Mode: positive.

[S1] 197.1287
(84.0807, 296) <C5H10N+ (loss of C5H7NO2)>; (93.0732, 78); (97.0404, 61) <C4H5N2O+ (loss of C6H12O)>; (97.0765, 49) <C5H9N2+ (loss of C5H8O2)>; (98.0469, 49); (100.0750, 61) <C5H10NO+ (loss of C5H7NO)>; (101.0932, 93); (103.0548, 66) <C8H7+ (loss of C2H10N2O2)>; (110.0604, 54) <C6H8NO+ (loss of C4H9NO)>; (113.0665, 59); (114.0684, 54); (116.0734, 56); (120.0802, 471); (121.0746, 49) <C7H9N2+ (loss of C3H8O2)>; (124.1129, 61) <C8H14N+ (loss of C2H3NO2)>; (129.0680, 56); (129.0968, 188); (133.0323, 73); (136.0788, 51); (139.0500, 115) <C6H7N2O2+ (loss of C4H10)>; (140.9826, 54); (150.0664, 64) <C9H10O2+•>; (153.0679, 61); (154.0723, 149) <C7H10N2O2+•>; (169.1342, 239) <C9H17N2O+ (loss of CO)>; (180.0959, 56); (183.1516, 66); (197.1270, 999) <C10H17N2O2+ (precursor)>
Interpretation: Ion formula probably C10H17N2O2+. Confidence 0.84. Observed at 1.0 min.

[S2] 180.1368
(84.0814, 999) <C5H10N+ (loss of C6H8O)>; (85.0820, 79); (86.0966, 202) <C5H12N+ (loss of C6H6O)>; (98.9775, 45); (101.1064, 77); (120.0899, 43); (129.1012, 402); (132.1019, 60); (147.1128, 185); (152.1383, 50); (153.1392, 63); (156.0556, 129); (160.0067, 48); (163.0862, 47); (165.0647, 42)
Interpretation: Ion formula probably C11H18NO+. A better scan would help confirm this. Confidence 0.73. Observed at 1.1 min.

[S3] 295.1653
(84.0810, 86) <C5H10N+>; (86.0620, 51); (86.0967, 999) <C5H12N+>; (87.0991, 65); (101.0702, 94) <C4H9N2O+ (loss of C11H14O3)>; (110.0705, 68); (119.0354, 43); (120.0808, 240); (129.0642, 84); (136.0745, 214) <C8H10NO+ (loss of C7H13NO3)>; (166.0868, 270) <C9H12NO2+ (loss of C6H11NO2)>; (182.0808, 196) <C9H12NO3+ (loss of C6H11NO)>; (223.1108, 45); (295.1679, 106) <C15H23N2O4+ (precursor)>
Interpretation: Tentatively H-Leu-Tyr-OH, CC(C)CC(N)C(=O)NC(Cc1ccc(O)cc1)C(=O)O or a related isomer (C15H22N2O4, [M+H]+). Class: Carboxylic acids and derivatives. Confidence 0.65. Observed at 1.1 min.
Ranked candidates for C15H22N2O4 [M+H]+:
- 0.65 H-Leu-Tyr-OH, CC(C)CC(N)C(=O)NC(Cc1ccc(O)cc1)C(=O)O
- 0.12 Ile-Tyr, CCC(C)C(N)C(=O)NC(Cc1ccc(O)cc1)C(=O)O
- 0.23 not listed

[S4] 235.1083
(85.0268, 159); (86.0975, 100); (87.0546, 72) <C3H7N2O+ (loss of C9H8O2)>; (91.0531, 174) <C7H7+ (loss of C5H8N2O3)>; (110.0720, 272); (112.0882, 111); (114.0394, 129); (114.0641, 446); (115.0547, 122) <C9H7+ (loss of C3H8N2O3)>; (120.0801, 784); (121.0826, 129); (127.0320, 106); (128.0452, 72); (144.0436, 72) <C9H6NO+ (loss of C3H9NO2)>; (144.0771, 97); (145.0475, 86); (147.1134, 116); (152.0836, 72); (156.1246, 79); (162.0935, 213); (163.0593, 106); (172.0757, 72) <C11H10NO+ (loss of CH5NO2)>; (174.0760, 77); (189.1039, 118); (207.1109, 390) <C11H15N2O2+ (loss of CO)>; (208.1144, 84); (209.1047, 86) <C11H15NO3+•>; (235.1068, 999) <C12H15N2O3+ (precursor)>
Interpretation: Likely formula C12H14N2O3 ([M+H]+, ion C12H15N2O3+). Confidence 0.82. Observed at 1.1 min.
Ranked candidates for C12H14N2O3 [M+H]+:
- 0.20 CYCLO(-PHE-SER), O=C1NC(Cc2ccccc2)C(=O)NC1CO
- 0.80 not listed

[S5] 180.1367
(84.0801, 999) <C5H10N+ (loss of C6H8O)>; (86.0961, 137) <C5H12N+ (loss of C6H6O)>; (98.9745, 55); (101.1075, 67); (129.0986, 294); (130.0757, 50); (135.0888, 71); (147.0478, 61); (147.1129, 91); (156.0533, 210); (158.9979, 101); (165.0618, 105); (180.1367, 51) <C11H18NO+ (precursor)>
Interpretation: Ion formula probably C11H18NO+. A better scan would help confirm this. Confidence 0.71. Observed at 1.1 min.

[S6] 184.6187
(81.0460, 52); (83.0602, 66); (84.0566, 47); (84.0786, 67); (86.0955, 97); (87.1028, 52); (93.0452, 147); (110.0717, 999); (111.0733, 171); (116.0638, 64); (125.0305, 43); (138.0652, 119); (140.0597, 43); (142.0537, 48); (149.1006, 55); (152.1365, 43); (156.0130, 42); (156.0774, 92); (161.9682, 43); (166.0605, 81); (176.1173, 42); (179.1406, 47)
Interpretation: No annotation. Observed at 1.1 min.

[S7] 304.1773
(84.0806, 29) <C5H10N+>; (86.0966, 186) <C5H12N+>; (91.0554, 58); (98.0606, 79) <C5H8NO+>; (110.0708, 46) <C5H8N3+ (loss of C10H14N2O2)>; (120.0793, 148); (121.0824, 32); (129.1011, 75); (130.0650, 53) <C9H8N+ (loss of C6H14N4O2)>; (136.0757, 52) <C8H10NO+ (loss of C7H12N4O)>; (137.0715, 29) <C7H9N2O+ (loss of C8H13N3O)>; (143.1134, 28); (159.1139, 58); (170.0944, 39); (172.1090, 42) <C7H14N3O2+ (loss of C8H8N2)>; (175.0877, 49); (189.1233, 59); (199.1796, 97); (200.1095, 98); (200.1850, 25); (215.1385, 45); (217.1333, 220) <C13H17N2O+ (loss of C2H5N3O)>; (227.1772, 85); (245.1283, 446) <C14H17N2O2+ (loss of CH5N3)>; (246.1356, 37) <C12H16N5O+ (loss of C3H6O)>; (254.1525, 26); (287.1505, 113) <C15H19N4O2+ (loss of NH3)>; (304.1766, 999) <C15H22N5O2+ (precursor)>
Interpretation: Likely formula C15H21N5O2 ([M+H]+, ion C15H22N5O2+). Confidence 0.75. Observed at 1.1 min.
Ranked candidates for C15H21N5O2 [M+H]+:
- 0.41 N=C(N)NCCCC1NC(=O)C(Cc2ccccc2)NC1=O
- 0.59 not listed

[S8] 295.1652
(84.0446, 93) <C4H6NO+>; (84.0790, 125); (86.0964, 999) <C5H12N+>; (87.0991, 54); (88.0592, 42); (101.0724, 77); (103.0559, 44); (110.0710, 87); (115.0913, 42); (120.0822, 370); (121.0820, 53); (129.1025, 44); (136.0744, 348) <C8H10NO+ (loss of C7H13NO3)>; (140.0801, 52); (143.1171, 47) <C7H15N2O+ (loss of C8H8O3)>; (144.0777, 41); (147.0451, 55); (155.0778, 40); (165.0538, 74) <C9H9O3+ (loss of C6H14N2O)>; (166.0866, 382) <C9H12NO2+ (loss of C6H11NO2)>; (182.0806, 351) <C9H12NO3+ (loss of C6H11NO)>; (209.0952, 71); (223.1089, 122) <C11H15N2O3+ (loss of C4H8O)>; (247.1054, 45) <C13H15N2O3+ (loss of C2H8O)>; (249.1640, 52); (293.1784, 46); (295.1651, 109) <C15H23N2O4+ (precursor)>
Interpretation: Likely H-Leu-Tyr-OH, CC(C)CC(N)C(=O)NC(Cc1ccc(O)cc1)C(=O)O or a close isomer (C15H22N2O4, [M+H]+). Class: Carboxylic acids and derivatives. Confidence 0.78. Observed at 1.1 min.
Ranked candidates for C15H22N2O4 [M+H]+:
- 0.32 H-Leu-Tyr-OH, CC(C)CC(N)C(=O)NC(Cc1ccc(O)cc1)C(=O)O
- 0.11 Ile-Tyr, CCC(C)C(N)C(=O)NC(Cc1ccc(O)cc1)C(=O)O
- 0.57 not listed

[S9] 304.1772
(84.0783, 43); (86.0963, 182) <C5H12N+>; (91.0532, 50) <C7H7+>; (98.0591, 120) <C5H8NO+>; (110.0703, 59) <C5H8N3+ (loss of C10H14N2O2)>; (112.0876, 39) <C5H10N3+ (loss of C10H12N2O2)>; (120.0793, 126); (130.0636, 55) <C9H8N+ (loss of C6H14N4O2)>; (130.1013, 38); (146.0584, 44) <C7H6N4+•>; (157.1031, 31); (170.0974, 36) <C12H12N+ (loss of C3H10N4O2)>; (171.0702, 39); (171.0991, 26); (172.1172, 64); (175.0861, 70) <C10H11N2O+ (loss of C5H11N3O)>; (175.1158, 34); (177.0986, 26); (189.1215, 32); (199.1831, 40); (200.1103, 102); (217.1333, 170) <C13H17N2O+ (loss of C2H5N3O)>; (227.1724, 34); (244.1509, 37); (245.1291, 412) <C14H17N2O2+ (loss of CH5N3)>; (246.1329, 64); (287.1501, 109) <C15H19N4O2+ (loss of NH3)>; (304.1782, 999) <C15H22N5O2+ (precursor)>
Interpretation: Likely formula C15H21N5O2 ([M+H]+, ion C15H22N5O2+). Confidence 0.74. Observed at 1.1 min.
Ranked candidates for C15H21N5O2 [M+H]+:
- 0.41 N=C(N)NCCCC1NC(=O)C(Cc2ccccc2)NC1=O
- 0.59 not listed

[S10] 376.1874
(86.0592, 45) <C4H8NO+>; (86.0972, 89) <C5H12N+>; (110.0704, 69) <C5H8N3+>; (116.0711, 286) <C5H10NO2+>; (129.1046, 90); (136.0757, 322) <C8H10NO+>; (233.1297, 999) <C13H17N2O2+ (loss of C6H9NO3)>; (234.1299, 144); (261.1234, 668) <C14H17N2O3+ (loss of C5H9NO2)>; (262.1246, 51); (279.1347, 244) <C14H19N2O4+ (loss of C5H7NO)>; (376.1849, 125) <C19H26N3O5+ (precursor)>
Interpretation: Likely Pro-Tyr-Pro, O=C(NC(Cc1ccc(O)cc1)C(=O)N1CCCC1C(=O)O)C1CCCN1 or a close isomer (C19H25N3O5, [M+H]+). Confidence 0.72. Observed at 1.1 min.
Ranked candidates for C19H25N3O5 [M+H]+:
- 0.72 Pro-Tyr-Pro, O=C(NC(Cc1ccc(O)cc1)C(=O)N1CCCC1C(=O)O)C1CCCN1
- 0.28 not listed

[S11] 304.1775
(75.0542, 61) <C2H7N2O+>; (84.0812, 56) <C5H10N+>; (86.0961, 178) <C5H12N+>; (88.0386, 48) <C3H6NO2+>; (98.0607, 150) <C5H8NO+>; (101.1063, 46) <C5H13N2+>; (110.0716, 112) <C5H8N3+ (loss of C10H14N2O2)>; (120.0801, 182); (129.1023, 128); (130.0654, 58) <C9H8N+ (loss of C6H14N4O2)>; (136.0719, 67); (143.0855, 49) <C11H11+ (loss of C4H11N5O2)>; (145.0987, 48); (172.1153, 50); (175.0901, 74); (189.1224, 49); (199.1201, 44) <C8H15N4O2+ (loss of C7H7N)>; (200.1051, 150); (215.1471, 45); (217.1321, 228) <C13H17N2O+ (loss of C2H5N3O)>; (218.1183, 46) <C13H16NO2+ (loss of C2H6N4)>; (244.1711, 91); (245.1276, 493) <C14H17N2O2+ (loss of CH5N3)>; (246.1375, 51) <C14H18N2O2+•>; (259.1657, 48); (269.1667, 49); (287.1566, 112); (304.1762, 999) <C15H22N5O2+ (precursor)>
Interpretation: Likely N=C(N)NCCCC1NC(=O)C(Cc2ccccc2)NC1=O or a close isomer (C15H21N5O2, [M+H]+). Confidence 0.71. Observed at 1.1 min.
Ranked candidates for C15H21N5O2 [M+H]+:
- 0.71 N=C(N)NCCCC1NC(=O)C(Cc2ccccc2)NC1=O
- 0.29 not listed

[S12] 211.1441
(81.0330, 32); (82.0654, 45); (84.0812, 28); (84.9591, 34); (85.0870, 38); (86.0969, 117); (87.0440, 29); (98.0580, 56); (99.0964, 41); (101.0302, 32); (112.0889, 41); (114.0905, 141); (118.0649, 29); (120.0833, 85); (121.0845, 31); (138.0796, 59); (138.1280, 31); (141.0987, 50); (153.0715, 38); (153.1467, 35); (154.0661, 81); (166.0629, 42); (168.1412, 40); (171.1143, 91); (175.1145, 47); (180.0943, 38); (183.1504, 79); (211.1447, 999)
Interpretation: Likely formula C11H18N2O2 ([M+H]+, ion C11H19N2O2+). Observed at 1.1 min.

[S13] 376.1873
(86.0958, 95) <C5H12N+>; (110.0730, 44); (116.0693, 190) <C5H10NO2+>; (129.1032, 58); (136.0751, 176) <C8H10NO+>; (233.1286, 999) <C13H17N2O2+ (loss of C6H9NO3)>; (234.1313, 82); (261.1223, 490) <C14H17N2O3+ (loss of C5H9NO2)>; (262.1236, 95); (279.1333, 195) <C14H19N2O4+ (loss of C5H7NO)>; (376.1881, 109) <C19H26N3O5+ (precursor)>
Interpretation: Likely Pro-Tyr-Pro, O=C(NC(Cc1ccc(O)cc1)C(=O)N1CCCC1C(=O)O)C1CCCN1 or a close isomer (C19H25N3O5, [M+H]+). Confidence 0.73. Observed at 1.1 min.
Ranked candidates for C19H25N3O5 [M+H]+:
- 0.73 Pro-Tyr-Pro, O=C(NC(Cc1ccc(O)cc1)C(=O)N1CCCC1C(=O)O)C1CCCN1
- 0.27 not listed

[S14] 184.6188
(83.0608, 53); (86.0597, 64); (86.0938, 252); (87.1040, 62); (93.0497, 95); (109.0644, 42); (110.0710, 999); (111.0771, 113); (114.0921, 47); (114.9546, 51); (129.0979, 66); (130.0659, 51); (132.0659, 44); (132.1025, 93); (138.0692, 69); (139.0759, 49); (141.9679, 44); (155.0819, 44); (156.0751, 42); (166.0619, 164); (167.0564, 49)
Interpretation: No annotation. Observed at 1.1 min.

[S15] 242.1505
(84.0447, 193) <C4H6NO+ (loss of C7H14N2O2)>; (84.0784, 69); (86.0954, 655) <C5H12N+ (loss of C6H8N2O3)>; (102.0523, 57); (111.0918, 67) <C6H11N2+ (loss of C5H9NO3)>; (114.0931, 43); (115.0373, 48); (115.0928, 43); (129.0651, 141) <C5H9N2O2+ (loss of C6H11NO)>; (129.1030, 84); (130.0509, 55); (136.0771, 55); (141.1008, 48) <C7H13N2O+ (loss of C4H7NO2)>; (151.9813, 84); (156.0966, 43); (167.0656, 50); (167.1200, 43); (181.0971, 55) <C9H13N2O2+ (loss of C2H7NO)>; (185.1053, 45); (194.1116, 50); (196.0742, 43); (197.1288, 915) <C10H17N2O2+ (loss of CH3NO)>; (198.1318, 60); (201.1320, 59); (214.1020, 64); (221.0422, 43); (225.1241, 999) <C11H17N2O3+ (loss of NH3)>; (226.1270, 60)
Interpretation: Tentatively CC(C)CC1NC(=O)C(CCC(N)=O)NC1=O or a related isomer (C11H19N3O3, [M+H]+). Class: Carboxylic acids and derivatives. Confidence 0.66. Observed at 1.1 min.
Ranked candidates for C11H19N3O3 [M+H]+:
- 0.66 CC(C)CC1NC(=O)C(CCC(N)=O)NC1=O
- 0.03 3-(5-butan-2-yl-3,6-dioxopiperazin-2-yl)propanamide, CCC(C)C1NC(=O)C(CCC(N)=O)NC1=O (in silico)
- 0.31 not listed

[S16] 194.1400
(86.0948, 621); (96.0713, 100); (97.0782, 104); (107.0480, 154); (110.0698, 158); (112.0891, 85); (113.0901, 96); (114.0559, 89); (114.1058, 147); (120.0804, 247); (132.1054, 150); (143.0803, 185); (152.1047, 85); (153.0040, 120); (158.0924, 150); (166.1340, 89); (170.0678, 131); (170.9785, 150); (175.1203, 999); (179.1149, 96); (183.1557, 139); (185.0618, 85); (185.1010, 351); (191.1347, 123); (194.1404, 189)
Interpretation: Ion formula probably C8H20NO4+. A better scan would help confirm this. Much of the strong signal is not assigned to this ion. Observed at 1.1 min.

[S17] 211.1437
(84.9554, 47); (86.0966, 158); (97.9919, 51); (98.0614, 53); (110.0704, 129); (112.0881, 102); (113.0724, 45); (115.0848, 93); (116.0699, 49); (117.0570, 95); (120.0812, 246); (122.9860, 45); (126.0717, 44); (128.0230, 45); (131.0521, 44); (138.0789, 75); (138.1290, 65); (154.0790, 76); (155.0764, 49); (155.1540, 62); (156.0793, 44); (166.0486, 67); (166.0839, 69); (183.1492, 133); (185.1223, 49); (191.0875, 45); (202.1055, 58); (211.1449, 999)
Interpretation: Ion formula probably C11H19N2O2+. Observed at 1.1 min.

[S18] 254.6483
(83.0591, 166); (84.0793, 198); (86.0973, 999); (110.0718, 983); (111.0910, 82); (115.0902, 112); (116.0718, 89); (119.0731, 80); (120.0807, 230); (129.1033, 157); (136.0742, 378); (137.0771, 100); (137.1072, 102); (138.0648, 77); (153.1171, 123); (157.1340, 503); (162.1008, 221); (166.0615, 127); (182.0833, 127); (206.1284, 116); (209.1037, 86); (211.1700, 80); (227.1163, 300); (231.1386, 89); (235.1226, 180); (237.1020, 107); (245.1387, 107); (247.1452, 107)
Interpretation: Unknown. Observed at 1.1 min.

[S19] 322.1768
(84.0807, 53) <C5H10N+>; (86.0962, 138) <C5H12N+>; (110.0709, 118) <C5H8N3+>; (111.0732, 58); (120.0810, 999); (121.0823, 85); (129.0999, 125); (136.0770, 71); (177.1007, 66) <C10H13N2O+ (loss of C6H11NO3)>; (201.1235, 66) <C9H17N2O3+ (loss of C7H7NO)>; (219.1499, 436) <C13H19N2O+ (loss of C3H5NO3)>; (223.1078, 412) <C11H15N2O3+ (loss of C5H9NO)>; (224.1117, 58); (231.1226, 46); (247.1452, 122) <C14H19N2O2+ (loss of C2H5NO2)>; (248.1429, 63); (292.1823, 50)
Interpretation: Likely Val-Phe-Gly, CC(C)C(N)C(=O)NC(Cc1ccccc1)C(=O)NCC(=O)O or a close isomer (C16H23N3O4, [M+H]+). Class: Polypeptides. Confidence 0.74. Observed at 1.1 min.
Ranked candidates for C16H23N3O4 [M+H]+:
- 0.74 Val-Phe-Gly, CC(C)C(N)C(=O)NC(Cc1ccccc1)C(=O)NCC(=O)O
- 0.26 not listed

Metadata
Source given for the study: Homo sapiens
Acquired on: maXis
Strain: Ralstonia sp. 5 2 56FAA
Method: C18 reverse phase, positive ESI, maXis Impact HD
Extract: SPE, 100% methanol elution
Setting: aerobic
Material: culture supernatant
Medium: reinforced clostridial medium
Dataset: HMP cultures full set
MassIVE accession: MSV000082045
